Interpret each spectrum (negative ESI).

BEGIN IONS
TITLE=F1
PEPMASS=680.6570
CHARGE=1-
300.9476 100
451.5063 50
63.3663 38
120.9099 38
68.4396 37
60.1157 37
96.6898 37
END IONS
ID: Ion formula probably C43H86NO4-. Much of the strong signal is not assigned to this ion. RT 584 s. CE 28.

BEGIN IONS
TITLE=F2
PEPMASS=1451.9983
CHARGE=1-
279.2334 100 C18H31O2-
1451.9989 98 precursor
281.2489 51 C18H33O2-
152.9961 43 C3H6O5P-
415.2263 12 C21H36O6P-
697.4827 7
433.2362 6 C21H38O7P-
280.2365 4
417.2413 3
END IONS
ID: Ion formula probably C81H145O17P2-. (p = 0.66). RT 584 s. CE 28.

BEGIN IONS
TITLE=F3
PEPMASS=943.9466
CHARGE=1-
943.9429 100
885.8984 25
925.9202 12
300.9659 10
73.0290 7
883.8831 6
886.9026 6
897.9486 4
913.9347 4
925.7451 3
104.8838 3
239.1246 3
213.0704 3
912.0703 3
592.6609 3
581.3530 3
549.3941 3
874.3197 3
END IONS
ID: Mass differences fit CH2O to 913.9347. By mass alone: 73.0290 C3H5O2-. No confident formula. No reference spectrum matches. RT 585 s. CE 28.

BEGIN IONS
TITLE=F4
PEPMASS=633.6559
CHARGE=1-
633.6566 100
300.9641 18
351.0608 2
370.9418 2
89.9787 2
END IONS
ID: Reads as inorganic or metal-containing ion. (p = 0.65). RT 588 s. CE 28.

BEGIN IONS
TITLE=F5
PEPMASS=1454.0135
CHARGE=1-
1454.0128 100 precursor
279.2334 66 C18H31O2-
152.9961 52 C3H6O5P-
281.2491 51 C18H33O2-
283.2647 27 C18H35O2-
255.2333 22 C16H31O2-
415.2252 7 C21H36O6P-
307.2654 7 C20H35O2-
280.2372 6
417.2414 3 C21H38O6P-
433.2383 3
419.2588 3
282.2517 3
391.2283 3 C26H31O3-
699.4960 3
697.4835 3
300.9825 2
300.9440 2
END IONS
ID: Ion formula probably C81H147O17P2-. This spectrum alone may not be enough to confirm it. (p = 0.68). RT 593 s. CE 28.

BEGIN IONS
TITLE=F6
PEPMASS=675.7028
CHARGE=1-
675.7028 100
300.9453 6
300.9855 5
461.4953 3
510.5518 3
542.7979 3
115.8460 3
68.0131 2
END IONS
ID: Reads as inorganic or metal-containing ion. (p = 0.65). RT 595 s. CE 28.

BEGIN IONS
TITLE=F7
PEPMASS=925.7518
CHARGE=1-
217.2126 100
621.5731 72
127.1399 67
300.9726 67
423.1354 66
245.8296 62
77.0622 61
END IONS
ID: Ion formula probably C58H101O8-. RT 597 s. CE 28.

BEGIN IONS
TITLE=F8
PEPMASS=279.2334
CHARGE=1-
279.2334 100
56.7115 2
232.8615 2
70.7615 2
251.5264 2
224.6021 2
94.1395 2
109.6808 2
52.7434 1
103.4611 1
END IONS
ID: Ion formula probably C18H31O2-. This scan alone may not settle the call. RT 598 s. CE 28.

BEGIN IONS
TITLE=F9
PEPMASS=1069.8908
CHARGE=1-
1009.8692 100 C60H118N2O7P- (C2H4O2 lost)
255.2334 67 C16H31O2-
753.6296 62 C44H86N2O5P-
78.9587 51 O3P-
168.0436 44 C4H11NO4P-
1010.8733 24
754.6299 8
725.5987 6 C42H82N2O5P-
283.2649 5 C18H35O2-
256.2358 5
217.2158 4
END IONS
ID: Ion formula probably C62H122N2O9P-. (p = 0.50). RT 598 s. CE 28.
Structure candidates for C61H122N2O7P [M+HCOO]-, most likely first: CCCCCCCCCCCCCC=CC(OC(=O)CCCCCCCCCCCCCCC)C(COP(=O)(O)OCC[N+](C)(C)C)NC(=O)CCCCCCCCCCCCCCCCCCCCC (0.07); CCCCCCCCCCCC=CC(OC(=O)CCCCCCCCCCCCCCC)C(COP(=O)(O)OCC[N+](C)(C)C)NC(=O)CCCCCCCCCCCCCCCCCCCCCCC (0.05); other (0.88)

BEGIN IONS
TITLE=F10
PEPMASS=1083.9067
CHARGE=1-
1023.8867 100 C61H120N2O7P- (C2H4O2 lost)
78.9588 57 O3P-
168.0436 45 C4H11NO4P-
255.2336 42 C16H31O2-
767.6449 40
283.2650 25 C18H35O2-
739.6126 24
1024.8833 20
269.2487 8 C17H33O2-
216.1058 7
768.6465 7
753.6243 6
1023.6459 5
216.1256 4
300.9660 4
588.1280 3
97.9174 3
END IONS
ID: Likely formula C62H123N2O7P ([M+HCOO]-, ion C63H124N2O9P-). (p = 0.73). RT 603 s. CE 28.

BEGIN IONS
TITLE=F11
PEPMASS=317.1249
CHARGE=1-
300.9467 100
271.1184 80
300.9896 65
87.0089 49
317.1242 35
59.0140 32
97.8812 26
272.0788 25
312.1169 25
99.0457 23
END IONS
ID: The ion is C14H21O8-. This scan alone may not settle the call. RT 603 s. CE 28.

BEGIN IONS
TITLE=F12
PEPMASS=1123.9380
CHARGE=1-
1063.9155 100 C64H124N2O7P- (C2H4O2 lost)
283.2645 53 C18H35O2-
779.6436 53
78.9587 46 O3P-
168.0434 40 C4H11NO4P-
1064.9149 20 C65H125O8P-•
1123.9261 14 precursor
281.2478 10
781.6589 7
780.6440 6
300.9619 3
END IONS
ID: Ion formula probably C66H128N2O9P-. (p = 0.67). RT 603 s. CE 28.
Structure candidates for C65H127N2O7P [M+HCOO]-, most likely first: CCCCCCCCC=CCCCCCCCCCCCCCC(=O)NC(COP(=O)([O-])OCC[N+](C)(C)C)C(C=CCCCCCCCCCCCCC)OC(=O)CCCCCCCCCCCCCCCCC (0.11); CCCCCCCCC=CCCCCCCCCCCCCCCCC(=O)NC(COP(=O)([O-])OCC[N+](C)(C)C)C(C=CCCCCCCCCCCC)OC(=O)CCCCCCCCCCCCCCCCC (0.08); other (0.81)

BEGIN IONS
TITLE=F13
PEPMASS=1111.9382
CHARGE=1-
1051.9155 100 C63H124N2O7P- (C2H4O2 lost)
283.2647 83 C18H35O2-
767.6445 67
78.9587 59 O3P-
168.0434 55 C4H11NO4P-
1052.9187 18
1111.9263 11 precursor
768.6494 9
297.2804 8 C19H37O2-
753.6293 6 C44H86N2O5P-
1054.0808 6
255.2342 4 C16H31O2-
300.9458 4
284.2670 4
116.8803 4
1094.1187 4
300.9859 3
785.6556 3
END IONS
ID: Ion formula probably C65H128N2O9P-. (p = 0.58). RT 608 s. CE 28.
Structure candidates for C64H127N2O7P [M+HCOO]-, most likely first: CCCCCCCCCCCCC=CC(OC(=O)CCCCCCCCCCCCCCCCC)C(COP(=O)([O-])OCC[N+](C)(C)C)NC(=O)CCCCCCCCCCCCCCCCCCCCCCC (0.25); other (0.75)

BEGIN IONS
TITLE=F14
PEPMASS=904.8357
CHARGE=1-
255.2332 100 C16H31O2-
256.2355 5
300.9674 4
END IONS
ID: Ion formula probably C57H110NO6-. This scan alone may not settle the call. (p = 0.82). RT 609 s. CE 28.

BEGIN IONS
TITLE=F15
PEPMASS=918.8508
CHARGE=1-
255.2335 100 C16H31O2-
217.2100 9
283.2632 8
256.2375 7
385.7898 5
849.1985 5
300.9567 4
END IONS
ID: The ion is C58H112NO6-. This scan alone may not settle the call. (p = 0.92). RT 611 s. CE 28.

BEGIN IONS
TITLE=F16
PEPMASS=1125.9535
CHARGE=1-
1065.9310 100 C64H126N2O7P- (C2H4O2 lost)
283.2647 73 C18H35O2-
78.9586 60 O3P-
781.6605 59
168.0434 46 C4H11NO4P-
1066.9341 22
782.6610 9
214.9654 6
284.2680 5
753.6324 4
311.2974 4
781.5038 4
END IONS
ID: Tentatively CCCCCCCCCCCCCC=CC(OC(=O)CCCCCCCCCCCCCCCCC)C(COP(=O)([O-])OCC[N+](C)(C)C)NC(=O)CCCCCCCCCCCCCCCCCCCCCCC or a related isomer (C65H129N2O7P, [M+HCOO]-). (p = 0.51). RT 611 s. CE 28.
Structure candidates for C65H129N2O7P [M+HCOO]-, most likely first: CCCCCCCCCCCCCC=CC(OC(=O)CCCCCCCCCCCCCCCCC)C(COP(=O)([O-])OCC[N+](C)(C)C)NC(=O)CCCCCCCCCCCCCCCCCCCCCCC (0.16); CCCCCCCCCCCC=CC(OC(=O)CCCCCCCCCCCCCCCCC)C(COP(=O)([O-])OCC[N+](C)(C)C)NC(=O)CCCCCCCCCCCCCCCCCCCCCCCCC (0.07); other (0.77)

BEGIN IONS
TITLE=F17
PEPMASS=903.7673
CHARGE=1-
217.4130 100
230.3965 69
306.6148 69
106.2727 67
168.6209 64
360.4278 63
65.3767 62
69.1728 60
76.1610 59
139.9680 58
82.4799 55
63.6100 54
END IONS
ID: Ion formula probably C56H103O8-. This scan alone may not settle the call. Much of the strong signal is not assigned to this ion. RT 612 s. CE 28.

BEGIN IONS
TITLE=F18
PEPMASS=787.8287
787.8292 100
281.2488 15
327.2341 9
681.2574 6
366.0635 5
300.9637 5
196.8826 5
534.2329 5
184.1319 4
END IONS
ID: Ion formula probably C54H107O2-. RT 616 s. CE 28.

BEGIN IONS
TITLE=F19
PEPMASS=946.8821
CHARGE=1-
283.2647 100 C18H35O2-
255.2332 27 C16H31O2-
269.2479 11 C17H33O2-
284.2644 8
103.0105 7
300.9517 7
END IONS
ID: Ion formula probably C60H116NO6-. Likely class: Fatty Acyls. (p = 0.90). RT 617 s. CE 28.
Structure candidates for C60H117NO6 [M-H]-, most likely first: 2-[bis(2-octadecanoyloxyethyl)amino]ethyl octadecanoate, CCCCCCCCCCCCCCCCCC(=O)OCCN(CCOC(=O)CCCCCCCCCCCCCCCCC)CCOC(=O)CCCCCCCCCCCCCCCCC (0.22); other (0.78)

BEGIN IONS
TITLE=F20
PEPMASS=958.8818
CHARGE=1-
283.2648 100 C18H35O2-
281.2498 62 C18H33O2-
309.2801 40 C20H37O2-
137.8877 10
414.2411 10
106.8933 10
373.8103 10
220.9077 10
765.5145 10
364.9696 9
END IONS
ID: Ion formula probably C61H116NO6-. (p = 0.54). RT 618 s. CE 28.

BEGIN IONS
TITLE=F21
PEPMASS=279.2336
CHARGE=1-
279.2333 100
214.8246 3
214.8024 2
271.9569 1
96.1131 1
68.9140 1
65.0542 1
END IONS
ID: Ion formula probably C18H31O2-. Possibly formed in the source. RT 623 s. CE 28.

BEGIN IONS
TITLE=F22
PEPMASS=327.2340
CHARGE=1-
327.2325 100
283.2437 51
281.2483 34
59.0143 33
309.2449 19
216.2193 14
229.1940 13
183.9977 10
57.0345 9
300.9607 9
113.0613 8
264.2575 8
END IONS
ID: The ion is C22H31O2-. Possibly formed in the source. RT 623 s. CE 28.

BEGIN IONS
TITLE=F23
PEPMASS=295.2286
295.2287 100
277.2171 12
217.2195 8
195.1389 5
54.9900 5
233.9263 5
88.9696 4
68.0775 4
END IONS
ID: The ion is C18H31O3-. RT 625 s. CE 28.

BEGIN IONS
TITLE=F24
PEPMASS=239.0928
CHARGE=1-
239.0932 100 precursor
195.1401 62
195.1031 29 C11H15O3- (CO2 lost)
57.0347 26 C3H5O-
151.1127 26 C10H15O- (C2O4 lost)
135.0817 22 C9H11O-
111.0453 19 C6H7O2-
87.0084 17 C3H3O3-
137.0614 15 C8H9O2-
84.9404 14
59.0138 14 C2H3O2-
END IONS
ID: Likely formula C12H16O5 ([M-H]-, ion C12H15O5-). (p = 0.78). RT 629 s. CE 28.
Structure candidates for C12H16O5 [M-H]-, most likely first: CMPF, CCCc1oc(CCC(=O)O)c(C(=O)O)c1C (0.30); 3,4-dimethyl-5-carboxyethyl-2-furanpropanoic acid, Cc1c(CCC(=O)O)oc(CCC(=O)O)c1C (0.04); other (0.66)

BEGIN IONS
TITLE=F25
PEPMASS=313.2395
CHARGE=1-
313.2391 100 precursor
75.0083 44 C2H3O3-
59.0142 18 C2H3O2-
295.2279 14 C18H31O3- (H2O lost)
87.0089 12 C3H3O3-
57.0349 12 C3H5O-
255.1987 11
255.2344 11 C16H31O2- (C2H2O2 lost)
267.2322 10
73.0290 10 C3H5O2-
92.8925 8
116.1124 7
END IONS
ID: Ion formula probably C18H33O4-. (p = 0.83) The spectrum may be mixed. RT 631 s. CE 28.

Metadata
Organism: Mus musculus
MS platform: Thermo Q Exactive HF hybrid Orbitrap
Study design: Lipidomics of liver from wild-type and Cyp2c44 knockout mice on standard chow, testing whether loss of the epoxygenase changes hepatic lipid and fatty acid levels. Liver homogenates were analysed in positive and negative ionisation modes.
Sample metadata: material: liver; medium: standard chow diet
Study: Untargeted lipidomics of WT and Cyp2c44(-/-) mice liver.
